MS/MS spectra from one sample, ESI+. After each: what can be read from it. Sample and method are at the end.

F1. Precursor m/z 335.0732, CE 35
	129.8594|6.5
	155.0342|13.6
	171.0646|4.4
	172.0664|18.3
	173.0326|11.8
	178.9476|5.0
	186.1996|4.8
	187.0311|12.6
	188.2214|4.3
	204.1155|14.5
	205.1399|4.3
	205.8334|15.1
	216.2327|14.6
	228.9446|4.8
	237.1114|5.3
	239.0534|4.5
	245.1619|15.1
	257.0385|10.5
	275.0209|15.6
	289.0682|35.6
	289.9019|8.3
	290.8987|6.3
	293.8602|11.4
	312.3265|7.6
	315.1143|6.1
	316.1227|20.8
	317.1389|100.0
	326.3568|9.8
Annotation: Precursor loses CH2O2 to 289.0682. tR 20.9 min.

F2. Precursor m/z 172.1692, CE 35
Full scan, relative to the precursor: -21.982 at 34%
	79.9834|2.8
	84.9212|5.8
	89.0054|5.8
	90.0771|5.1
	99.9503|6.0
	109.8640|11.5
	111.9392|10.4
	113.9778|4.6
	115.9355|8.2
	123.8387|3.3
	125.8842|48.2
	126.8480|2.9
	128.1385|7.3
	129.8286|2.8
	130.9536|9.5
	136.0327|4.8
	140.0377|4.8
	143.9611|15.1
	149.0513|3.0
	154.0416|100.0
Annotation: Best ion formula, uncertain: C10H22NO+. This scan alone may not settle the call. Some main peaks are unassigned, so the spectrum may be mixed. tR 21.0 min.

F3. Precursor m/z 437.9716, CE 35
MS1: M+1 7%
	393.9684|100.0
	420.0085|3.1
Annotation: Reads as inorganic or metal-containing ion. This scan alone may not settle the call. (p = 0.78). tR 20.8 min.

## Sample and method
Listed for the study as a whole: Petroselinum crispum, blank sample
Mass spectrometer: LTQ-FT (Thermo Fisher Scientific)
Sample metadata: organism: Petroselinum crispum; tissue: shoot; cultivar: Paramount
Study: LC-MS analysis of parsley
Accession: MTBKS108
